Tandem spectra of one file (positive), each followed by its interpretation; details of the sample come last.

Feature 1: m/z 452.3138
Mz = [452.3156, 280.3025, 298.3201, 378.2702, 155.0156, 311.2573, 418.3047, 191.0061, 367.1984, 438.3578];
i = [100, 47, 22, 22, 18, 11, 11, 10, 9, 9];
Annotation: Best ion formula, uncertain: C22H47NO6P+. This scan alone may not settle the call. tR 8.2 min.

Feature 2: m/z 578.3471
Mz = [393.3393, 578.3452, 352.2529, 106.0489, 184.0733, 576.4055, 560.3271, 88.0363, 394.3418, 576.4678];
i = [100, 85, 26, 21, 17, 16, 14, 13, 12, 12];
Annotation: Probably LPS 22:2, C28H52NO9P, as [M+H]+. Confidence 0.74. tR 8.8 min.
Peak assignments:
- 578.3452: precursor
- 393.3393: C25H45O3+
- 184.0733: C5H15NO4P+

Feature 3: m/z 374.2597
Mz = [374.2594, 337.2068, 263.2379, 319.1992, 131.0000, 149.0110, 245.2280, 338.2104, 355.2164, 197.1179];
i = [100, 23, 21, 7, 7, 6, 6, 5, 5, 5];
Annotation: Unassigned. tR 9.1 min.

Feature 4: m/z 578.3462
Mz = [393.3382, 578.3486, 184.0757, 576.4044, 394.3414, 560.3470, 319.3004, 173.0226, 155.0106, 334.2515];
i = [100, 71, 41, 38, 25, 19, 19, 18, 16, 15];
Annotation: Probably LPS 22:2, C28H52NO9P, as [M+H]+. Confidence 0.79. tR 8.8 min.
Peak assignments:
- 578.3486: precursor
- 393.3382: C25H45O3+
- 334.2515: C17H37NO3P+
- 319.3004: C22H39O+
- 184.0757: C12H10NO+
- 155.0106: C3H8O5P+

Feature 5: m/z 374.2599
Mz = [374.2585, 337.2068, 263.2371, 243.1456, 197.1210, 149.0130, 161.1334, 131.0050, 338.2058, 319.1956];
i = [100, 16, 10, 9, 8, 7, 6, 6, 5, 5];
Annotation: By mass alone: 161.1334 C12H17+. tR 9.0 min.

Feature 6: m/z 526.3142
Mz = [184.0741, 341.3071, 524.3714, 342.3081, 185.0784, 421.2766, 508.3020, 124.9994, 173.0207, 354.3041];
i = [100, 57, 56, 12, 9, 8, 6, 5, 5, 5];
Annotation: Tentatively the lipid LPS 18:0 (C24H48NO9P, [M+H]+). Confidence 0.55. tR 8.2 min.
Peak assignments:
- 508.3020: C24H47NO8P+ (loss of H2O)
- 341.3071: C21H41O3+
- 184.0741: C5H15NO4P+
- 173.0207: C3H10O6P+
- 124.9994: C2H6O4P+

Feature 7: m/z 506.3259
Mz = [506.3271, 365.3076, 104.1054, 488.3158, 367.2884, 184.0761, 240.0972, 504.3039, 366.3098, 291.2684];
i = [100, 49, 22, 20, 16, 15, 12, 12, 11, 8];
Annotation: Composition C25H49NO7P+; not identified further. Likely class: Glycerophospholipids. This scan alone may not settle the call. Confidence 0.97. tR 8.1 min.
Peak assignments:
- 506.3271: precursor
- 488.3158: C25H47NO6P+ (loss of H2O)
- 365.3076: C23H41O3+
- 291.2684: C20H35O+
- 184.0761: C12H10NO+

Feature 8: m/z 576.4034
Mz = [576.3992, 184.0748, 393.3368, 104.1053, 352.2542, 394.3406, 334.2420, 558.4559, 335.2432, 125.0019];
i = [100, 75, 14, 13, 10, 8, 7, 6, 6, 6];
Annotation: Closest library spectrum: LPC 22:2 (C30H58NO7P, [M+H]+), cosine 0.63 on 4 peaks; too weak to name it. tR 8.9 min.

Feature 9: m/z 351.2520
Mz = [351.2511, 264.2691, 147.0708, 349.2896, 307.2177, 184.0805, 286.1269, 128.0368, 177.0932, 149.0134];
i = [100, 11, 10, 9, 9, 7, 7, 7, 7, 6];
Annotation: Best ion formula, uncertain: C19H36NaO4+. This ion alone may not settle the call. tR 8.8 min.

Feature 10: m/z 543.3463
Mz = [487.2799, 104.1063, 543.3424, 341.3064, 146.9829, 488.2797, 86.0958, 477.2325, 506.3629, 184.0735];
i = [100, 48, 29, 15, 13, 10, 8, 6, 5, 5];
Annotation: By mass alone: 104.1063 C5H14NO+, 86.0958 C5H12N+. tR 8.5 min.

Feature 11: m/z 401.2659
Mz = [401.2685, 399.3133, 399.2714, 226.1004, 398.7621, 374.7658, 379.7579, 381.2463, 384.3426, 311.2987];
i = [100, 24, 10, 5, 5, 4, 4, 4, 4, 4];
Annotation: Best ion formula, uncertain: C23H38NaO4+. This scan alone may not settle the call. tR 9.1 min.

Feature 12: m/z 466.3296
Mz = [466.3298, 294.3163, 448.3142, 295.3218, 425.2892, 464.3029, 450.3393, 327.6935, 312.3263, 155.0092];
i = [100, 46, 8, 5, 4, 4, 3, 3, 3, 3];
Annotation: Tentatively the lipid LPE O-18:1 (C23H48NO6P, [M+H]+). This scan alone may not settle the call. Confidence 0.54. tR 8.6 min.
Peak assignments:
- 466.3298: precursor
- 312.3263: C20H42NO+
- 294.3163: C20H40N+

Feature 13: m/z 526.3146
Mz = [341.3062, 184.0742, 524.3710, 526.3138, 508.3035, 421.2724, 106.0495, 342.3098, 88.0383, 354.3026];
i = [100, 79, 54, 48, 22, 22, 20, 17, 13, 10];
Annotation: Probably LPS 18:0, C24H48NO9P, as [M+H]+. Confidence 0.77. tR 8.3 min.
Peak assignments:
- 526.3138: precursor
- 508.3035: C24H47NO8P+ (loss of H2O)
- 421.2724: C21H42O6P+
- 354.3026: C21H40NO3+
- 341.3062: C21H41O3+
- 184.0742: C5H15NO4P+
- 106.0495: C3H8NO3+

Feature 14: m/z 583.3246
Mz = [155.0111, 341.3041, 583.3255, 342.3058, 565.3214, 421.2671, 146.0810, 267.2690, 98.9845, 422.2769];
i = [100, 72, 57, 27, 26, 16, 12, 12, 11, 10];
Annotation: Probably LPI 18:0, C27H53O12P, as [M+H-H2O]+. This scan alone may not settle the call. Confidence 0.79. tR 8.2 min.
Peak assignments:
- 583.3255: precursor
- 341.3041: C21H41O3+
- 267.2690: C18H35O+
- 155.0111: C3H8O5P+
- 98.9845: H4O4P+

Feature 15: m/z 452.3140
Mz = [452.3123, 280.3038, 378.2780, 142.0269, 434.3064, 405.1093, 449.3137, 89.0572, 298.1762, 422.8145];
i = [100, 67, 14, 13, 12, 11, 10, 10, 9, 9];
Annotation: Best ion formula, uncertain: C22H47NO6P+. tR 8.2 min.

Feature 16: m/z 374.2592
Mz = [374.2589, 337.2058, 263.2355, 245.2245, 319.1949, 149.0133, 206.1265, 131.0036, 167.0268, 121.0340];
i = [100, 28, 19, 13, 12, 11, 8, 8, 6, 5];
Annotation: Unknown. tR 9.1 min.

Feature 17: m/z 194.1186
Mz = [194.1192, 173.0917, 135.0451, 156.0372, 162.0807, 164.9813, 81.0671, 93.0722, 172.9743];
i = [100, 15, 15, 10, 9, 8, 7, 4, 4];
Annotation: Best ion formula, uncertain: C11H16NO2+. This scan alone may not settle the call. tR 8.5 min.

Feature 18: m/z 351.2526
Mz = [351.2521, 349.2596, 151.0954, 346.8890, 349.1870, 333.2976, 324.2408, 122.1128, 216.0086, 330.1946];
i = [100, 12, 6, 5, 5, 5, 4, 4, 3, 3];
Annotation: Composition C19H36NaO4+; not identified further. This ion alone may not settle the call. tR 8.8 min.

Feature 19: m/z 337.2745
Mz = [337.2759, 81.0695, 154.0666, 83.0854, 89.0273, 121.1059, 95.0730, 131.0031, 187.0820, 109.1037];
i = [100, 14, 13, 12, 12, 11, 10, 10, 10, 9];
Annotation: Best ion formula, uncertain: C21H37O3+. tR 9.1 min.

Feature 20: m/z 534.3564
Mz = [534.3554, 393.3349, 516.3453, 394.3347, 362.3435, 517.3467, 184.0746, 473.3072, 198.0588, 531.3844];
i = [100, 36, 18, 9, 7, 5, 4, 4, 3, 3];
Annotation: Best ion formula, uncertain: C27H53NO7P+. Likely class: Glycerophospholipids. Confidence 0.83. tR 8.8 min.
Peak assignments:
- 534.3554: precursor
- 516.3453: C27H51NO6P+ (loss of H2O)
- 394.3347: C24H44NO3+
- 393.3349: C25H45O3+
- 362.3435: C24H44NO+
- 184.0746: C5H15NO4P+

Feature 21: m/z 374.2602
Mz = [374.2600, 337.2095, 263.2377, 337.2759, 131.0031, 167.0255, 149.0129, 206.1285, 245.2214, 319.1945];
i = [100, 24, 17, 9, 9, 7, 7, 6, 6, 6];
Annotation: No confident match or formula. tR 9.1 min.

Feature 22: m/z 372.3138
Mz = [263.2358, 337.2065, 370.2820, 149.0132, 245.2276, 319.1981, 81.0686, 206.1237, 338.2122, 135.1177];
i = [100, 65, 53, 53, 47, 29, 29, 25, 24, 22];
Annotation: Likely formula C21H38O4 ([M+NH4]+, ion C21H42NO4+). Some main peaks are unassigned, so the spectrum may be mixed. tR 9.1 min.

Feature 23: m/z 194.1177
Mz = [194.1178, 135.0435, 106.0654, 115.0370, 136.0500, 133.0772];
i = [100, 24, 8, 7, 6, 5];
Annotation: Likely formula C11H15NO2 ([M+H]+, ion C11H16NO2+). Confidence 0.90. tR 8.3 min.
Peak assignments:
- 194.1178: precursor
- 135.0435: C8H7O2+ (loss of C3H9N)
- 106.0654: C7H8N+ (loss of C4H8O2)

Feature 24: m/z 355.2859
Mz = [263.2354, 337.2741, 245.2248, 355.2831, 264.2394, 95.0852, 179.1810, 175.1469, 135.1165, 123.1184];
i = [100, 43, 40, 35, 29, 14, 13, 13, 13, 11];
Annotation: Composition C21H39O4+; not identified further. tR 9.0 min.

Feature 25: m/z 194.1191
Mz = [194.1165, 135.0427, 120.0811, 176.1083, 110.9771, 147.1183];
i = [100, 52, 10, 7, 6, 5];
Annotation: Composition C11H16NO2+; not identified further. This scan alone may not settle the call. tR 8.5 min.

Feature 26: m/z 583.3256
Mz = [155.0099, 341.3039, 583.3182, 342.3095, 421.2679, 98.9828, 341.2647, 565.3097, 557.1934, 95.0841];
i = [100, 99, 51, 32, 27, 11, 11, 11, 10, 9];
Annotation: Unknown. tR 8.3 min.

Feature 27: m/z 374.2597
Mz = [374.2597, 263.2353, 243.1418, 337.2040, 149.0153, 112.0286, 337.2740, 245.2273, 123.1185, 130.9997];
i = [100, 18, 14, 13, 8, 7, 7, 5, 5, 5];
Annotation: No confident match or formula. tR 9.0 min.

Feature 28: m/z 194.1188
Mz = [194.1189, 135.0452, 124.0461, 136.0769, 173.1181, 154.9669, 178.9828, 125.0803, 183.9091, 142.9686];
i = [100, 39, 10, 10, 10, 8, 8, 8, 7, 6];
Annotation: Composition C11H16NO2+; not identified further. This scan alone may not settle the call. tR 9.1 min.

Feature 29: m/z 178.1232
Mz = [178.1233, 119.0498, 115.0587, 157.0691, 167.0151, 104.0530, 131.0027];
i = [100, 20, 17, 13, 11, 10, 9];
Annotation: Best ion formula, uncertain: C11H16NO+. tR 8.1 min.

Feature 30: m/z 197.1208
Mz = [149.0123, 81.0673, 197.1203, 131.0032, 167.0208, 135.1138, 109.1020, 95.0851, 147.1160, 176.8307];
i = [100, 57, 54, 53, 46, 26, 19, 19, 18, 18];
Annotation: Not annotated. tR 9.0 min.

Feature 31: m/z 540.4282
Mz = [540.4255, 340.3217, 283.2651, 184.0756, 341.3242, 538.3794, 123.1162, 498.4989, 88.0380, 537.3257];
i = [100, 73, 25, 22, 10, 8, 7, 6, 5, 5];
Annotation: Best ion formula, uncertain: C31H58NO6+. Confidence 0.75. tR 8.7 min.
Peak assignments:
- 540.4255: precursor
- 340.3217: C21H42NO2+
- 283.2651: C18H35O2+
- 184.0756: C12H10NO+
- 123.1162: C9H15+

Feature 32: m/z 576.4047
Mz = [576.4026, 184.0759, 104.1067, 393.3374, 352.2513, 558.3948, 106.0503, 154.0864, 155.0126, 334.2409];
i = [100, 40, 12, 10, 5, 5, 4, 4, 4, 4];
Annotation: Probably LPC 22:2, C30H58NO7P, as [M+H]+. Confidence 0.79. tR 8.9 min.
Peak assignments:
- 576.4026: precursor
- 558.3948: C30H57NO6P+ (loss of H2O)
- 393.3374: C25H45O3+
- 352.2513: C20H34NO4+
- 184.0759: C12H10NO+
- 154.0864: C8H12NO2+
- 106.0503: C3H8NO3+
- 104.1067: C5H14NO+

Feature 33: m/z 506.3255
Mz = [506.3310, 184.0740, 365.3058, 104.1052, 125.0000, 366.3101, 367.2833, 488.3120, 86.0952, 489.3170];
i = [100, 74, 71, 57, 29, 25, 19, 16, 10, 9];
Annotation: Mass differences fit C2H8NO4P to 365.3058. tR 8.1 min.

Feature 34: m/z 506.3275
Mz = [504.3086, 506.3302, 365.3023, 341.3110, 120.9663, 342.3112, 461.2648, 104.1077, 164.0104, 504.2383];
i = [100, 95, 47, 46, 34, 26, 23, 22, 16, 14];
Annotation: By mass alone: 104.1077 C5H14NO+. tR 8.2 min.

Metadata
Species: Mus musculus
Acquired on: maXis
Preparation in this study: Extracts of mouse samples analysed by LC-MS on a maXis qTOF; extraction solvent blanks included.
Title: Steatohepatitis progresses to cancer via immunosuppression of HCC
Tags: HCC, NAFLD, NASH
Accession: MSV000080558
